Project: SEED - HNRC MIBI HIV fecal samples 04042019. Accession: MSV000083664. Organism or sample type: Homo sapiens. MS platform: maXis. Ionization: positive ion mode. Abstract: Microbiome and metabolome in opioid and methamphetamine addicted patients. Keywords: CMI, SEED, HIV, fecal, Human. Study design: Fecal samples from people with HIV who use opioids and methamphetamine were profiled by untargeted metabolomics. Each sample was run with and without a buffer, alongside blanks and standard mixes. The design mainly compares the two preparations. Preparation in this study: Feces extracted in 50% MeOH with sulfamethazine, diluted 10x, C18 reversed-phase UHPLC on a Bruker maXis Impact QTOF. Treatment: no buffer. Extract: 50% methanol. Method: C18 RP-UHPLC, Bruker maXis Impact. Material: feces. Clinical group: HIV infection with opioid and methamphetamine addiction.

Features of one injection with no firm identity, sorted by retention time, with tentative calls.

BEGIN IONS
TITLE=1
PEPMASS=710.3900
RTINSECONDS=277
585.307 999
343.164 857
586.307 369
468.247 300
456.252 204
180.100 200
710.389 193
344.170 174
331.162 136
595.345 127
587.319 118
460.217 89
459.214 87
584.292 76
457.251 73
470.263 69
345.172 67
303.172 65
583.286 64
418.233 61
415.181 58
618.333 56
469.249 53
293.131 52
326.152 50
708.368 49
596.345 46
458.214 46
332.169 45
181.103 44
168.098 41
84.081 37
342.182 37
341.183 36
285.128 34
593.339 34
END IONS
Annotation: Ranked ion formulas (unconfirmed): C33H60NO15+ 0.14.

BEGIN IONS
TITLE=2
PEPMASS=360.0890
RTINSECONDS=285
164.014 999 C8H6NOS+
136.020 796 C7H6NS+
121.063 169 C8H9O+
194.025 127 C9H8NO2S+
149.057 101 C9H9O2+
210.020 92 C9H8NO3S+
192.009 76 C9H6NO2S+
165.016 73
137.022 72
296.073 57 C17H14NO2S+
138.031 56
268.080 56
138.018 54 C6H4NO3+
166.016 48
344.258 46
171.115 34
163.073 32
117.055 27
195.025 25
237.056 24
109.063 20
END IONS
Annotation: Tentatively COc1ccc(C2Sc3ccccc3N(CC(=O)O)C(=O)C2O)cc1 (C18H17NO5S, [M+H]+).
Candidates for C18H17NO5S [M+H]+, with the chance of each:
COc1ccc(C2Sc3ccccc3N(CC(=O)O)C(=O)C2O)cc1 (65%)
not listed (35%)

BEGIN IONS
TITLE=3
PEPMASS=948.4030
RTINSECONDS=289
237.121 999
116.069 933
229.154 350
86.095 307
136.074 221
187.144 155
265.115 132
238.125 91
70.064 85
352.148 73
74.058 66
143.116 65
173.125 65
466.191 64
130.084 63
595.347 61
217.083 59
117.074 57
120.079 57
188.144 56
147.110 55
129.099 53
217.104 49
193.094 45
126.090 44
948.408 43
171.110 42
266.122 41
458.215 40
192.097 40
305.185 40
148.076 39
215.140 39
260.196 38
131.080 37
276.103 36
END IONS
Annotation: Fragments with one fitting formula: 147.110 C6H15N2O2+, 116.069 C5H10NO2+, 86.095 C5H12N+, 74.058 C3H8NO+, 70.064 C4H8N+.

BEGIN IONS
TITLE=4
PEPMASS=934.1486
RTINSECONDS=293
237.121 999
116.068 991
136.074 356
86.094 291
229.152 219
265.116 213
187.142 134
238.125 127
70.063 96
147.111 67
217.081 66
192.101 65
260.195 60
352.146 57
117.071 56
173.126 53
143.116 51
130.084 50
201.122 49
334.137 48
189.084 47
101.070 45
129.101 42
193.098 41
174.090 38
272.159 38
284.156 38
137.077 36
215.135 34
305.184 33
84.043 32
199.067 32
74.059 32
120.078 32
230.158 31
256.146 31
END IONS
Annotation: Fragments with one fitting formula: 116.068 C5H10NO2+, 86.094 C5H12N+, 70.063 C4H8N+.

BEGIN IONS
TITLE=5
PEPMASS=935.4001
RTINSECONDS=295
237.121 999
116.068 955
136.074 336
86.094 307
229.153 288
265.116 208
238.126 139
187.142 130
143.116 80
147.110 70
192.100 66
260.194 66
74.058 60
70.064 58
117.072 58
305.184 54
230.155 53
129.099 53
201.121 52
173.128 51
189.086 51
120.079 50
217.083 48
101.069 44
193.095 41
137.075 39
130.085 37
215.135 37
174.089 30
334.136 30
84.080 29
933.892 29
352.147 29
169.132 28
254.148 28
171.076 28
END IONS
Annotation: Fragments with one fitting formula: 147.110 C6H15N2O2+, 116.068 C5H10NO2+, 86.094 C5H12N+, 74.058 C3H8NO+, 70.064 C4H8N+.

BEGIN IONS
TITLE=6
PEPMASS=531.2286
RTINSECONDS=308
396.195 999
354.149 360
422.174 299
397.200 276
336.138 156
423.181 151 C28H24FN2O+
250.102 121 C17H13FN+
276.119 117
355.152 96
398.203 63
529.350 59
292.146 58 C20H19FN+
531.227 48 C31H32FN2O5+ (precursor)
528.330 45
251.107 43
529.306 40
337.144 39
378.186 39
362.122 38
168.099 32
356.155 29
505.282 29
337.184 27
123.079 23
322.128 21
517.276 21
END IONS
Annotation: Ion formula probably C31H32FN2O5+.

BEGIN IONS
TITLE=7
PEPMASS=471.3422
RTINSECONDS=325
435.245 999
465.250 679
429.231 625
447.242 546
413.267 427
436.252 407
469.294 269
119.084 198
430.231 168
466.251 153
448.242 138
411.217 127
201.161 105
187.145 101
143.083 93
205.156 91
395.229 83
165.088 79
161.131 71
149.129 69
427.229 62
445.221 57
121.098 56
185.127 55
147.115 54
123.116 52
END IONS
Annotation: Fragments with one fitting formula: 161.131 C12H17+, 123.116 C9H15+.

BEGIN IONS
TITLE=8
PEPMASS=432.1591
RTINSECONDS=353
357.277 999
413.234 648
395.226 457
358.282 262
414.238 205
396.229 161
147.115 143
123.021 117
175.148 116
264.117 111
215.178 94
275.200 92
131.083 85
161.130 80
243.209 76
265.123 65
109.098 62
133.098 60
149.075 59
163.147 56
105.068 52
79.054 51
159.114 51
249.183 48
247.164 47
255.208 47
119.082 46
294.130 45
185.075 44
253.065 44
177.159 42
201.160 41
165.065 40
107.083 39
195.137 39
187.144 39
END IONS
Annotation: Fragments with one fitting formula: 163.147 C12H19+, 79.054 C6H7+.

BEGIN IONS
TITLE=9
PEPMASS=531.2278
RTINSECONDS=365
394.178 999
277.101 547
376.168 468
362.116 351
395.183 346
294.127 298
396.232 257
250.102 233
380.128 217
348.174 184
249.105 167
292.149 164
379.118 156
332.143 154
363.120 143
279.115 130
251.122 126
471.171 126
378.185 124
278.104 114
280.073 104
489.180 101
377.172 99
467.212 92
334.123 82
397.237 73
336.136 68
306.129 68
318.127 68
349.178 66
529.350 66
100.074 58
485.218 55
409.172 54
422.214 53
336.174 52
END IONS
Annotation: Ranked ion formulas (unconfirmed): C32H32N2NaO4+ 0.24. Neutral losses: C3H6 to 489.180.

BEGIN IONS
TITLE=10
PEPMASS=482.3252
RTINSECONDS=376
309.255 999 C23H33+
355.262 494 C24H35O2+
145.099 454 C11H13+
310.260 307
165.089 265 C10H13O2+
201.163 245 C15H21+
149.131 211 C11H17+
147.114 192 C11H15+
245.151 190 C16H21O2+
199.145 159 C15H19+
227.177 145 C17H23+
373.275 144
356.263 135
110.055 127
337.248 121 C24H33O+
338.259 118
161.128 107
215.177 103 C16H23+
482.330 102
133.098 91
149.098 91
163.150 88
109.099 80 C8H13+
319.239 79 C24H31+
214.168 79
119.083 78 C9H11+
111.077 77
227.139 74 C16H19O+
259.163 72
247.167 68 C16H23O2+
213.159 66
255.175 66
146.103 64
166.090 63
327.260 63
253.196 61
END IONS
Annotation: Ion C30H44NO4+, likely [M+H]+ of C30H43NO4; structure open. Likely class: Steroids and steroid derivatives.
Candidates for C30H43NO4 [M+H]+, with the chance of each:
CC(CCC(=O)Nc1ccccc1O)C1CCC2C3CCC4CC(O)CCC4(C)C3CC(=O)C12C (in silico) (7%)
CC(CCC(=O)Nc1ccc(O)cc1)C1CCC2C3CCC4CC(O)CCC4(C)C3CC(=O)C12C (in silico) (6%)
not listed (87%)

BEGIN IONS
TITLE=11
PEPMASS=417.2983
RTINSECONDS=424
137.058 999 C8H9O2+
165.089 151 C10H13O2+
138.062 111
207.098 104 C12H15O3+
177.088 103 C11H13O2+
339.220 71
203.105 58 C13H15O2+
151.074 45 C9H11O2+
175.072 43 C11H11O2+
191.103 41 C12H15O2+
179.105 39
109.062 38
217.120 35
189.089 33
340.223 33
178.095 32
111.081 31
163.073 31
149.095 29
123.117 22
161.092 21
371.260 21
163.109 20
END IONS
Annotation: Ion C26H41O4+, likely [M+H]+ of C26H40O4; structure open. A better scan would help confirm this.

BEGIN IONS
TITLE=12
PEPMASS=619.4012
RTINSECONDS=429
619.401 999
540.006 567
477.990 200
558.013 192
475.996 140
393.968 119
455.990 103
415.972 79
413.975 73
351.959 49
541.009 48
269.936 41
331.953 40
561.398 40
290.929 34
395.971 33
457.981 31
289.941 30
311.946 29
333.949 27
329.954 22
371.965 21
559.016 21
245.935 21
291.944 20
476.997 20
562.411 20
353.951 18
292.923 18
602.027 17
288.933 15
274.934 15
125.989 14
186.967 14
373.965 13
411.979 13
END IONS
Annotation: Ion formula probably C30H60NaO11+. Much of the strong signal is not assigned to this ion.

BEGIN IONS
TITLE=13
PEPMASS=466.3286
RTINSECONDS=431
165.089 999
294.314 420 C20H40N+
355.214 168
337.202 163
166.093 133
312.325 102 C20H42NO+
295.317 66
205.117 57 C11H18NaO2+
392.287 56
466.334 49
313.331 46
373.220 46
141.125 41 C9H17O+
338.209 31
151.077 31
448.315 30
165.030 27
356.233 26
109.099 25
95.084 24
406.190 22
427.353 22
END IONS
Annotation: Ion formula probably C28H45NNaO3+. This ion alone may not settle the call.

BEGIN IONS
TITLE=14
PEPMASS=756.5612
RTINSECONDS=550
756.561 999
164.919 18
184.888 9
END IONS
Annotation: Ion formula probably C40H79NNaO10+. A better scan would help confirm this.

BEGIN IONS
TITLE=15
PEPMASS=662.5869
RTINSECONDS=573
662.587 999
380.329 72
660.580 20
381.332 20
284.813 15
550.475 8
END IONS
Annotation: Ranked ion formulas (unconfirmed): C45H76NO2+ 0.19.

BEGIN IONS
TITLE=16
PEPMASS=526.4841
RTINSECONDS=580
236.236 999 C16H30N+
224.236 335 C15H30N+
237.238 276
254.246 194 C16H32NO+
264.265 135 C18H34N+
184.887 93
142.937 82
478.457 68 C31H60NO2+
252.268 60 C17H34N+
523.600 54
491.464 46
255.248 39
225.238 39
300.287 36
95.084 36
190.896 33
509.477 30
END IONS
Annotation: The ion is C32H64NO4+. A better scan would help confirm this.
